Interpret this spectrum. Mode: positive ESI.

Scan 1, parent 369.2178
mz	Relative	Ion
353.187	35
279.235	19
277.215	42
275.203	33
232.163	23
231.157	151
230.154	999	C15H20NO+ (C7H9NO2 lost)
217.136	32
216.134	150
215.131	848	C14H17NO+•
214.122	37
203.127	82
202.123	486	C13H16NO+ (C9H13NO2 lost)
201.115	25
188.105	27
187.100	106	C12H13NO+•
175.149	19
173.123	20
163.112	21
159.116	28
152.071	77	C8H10NO2+
149.137	25
149.097	51	C10H13O+
147.118	85	C11H15+
145.102	41	C11H13+
135.116	47
131.082	23
121.100	53	C9H13+
119.085	28
109.101	37
107.087	83
105.068	40
96.083	38
95.084	57
93.070	22
81.069	45	C6H9+
Annotation: Ion C22H29N2O3+, likely [M+H]+ of C22H28N2O3; structure open. Observed at 6.6 min.

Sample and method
Source given for the study: food metagenome
Instrument: maXis
Setting: solid material, frozen
Extract: ethanol-water (19:1)
Material: paprika_ground
Food category: food_source_plant
Method: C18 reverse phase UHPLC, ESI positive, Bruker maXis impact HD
Title: GFOP - Food - Beverage - Data set 1
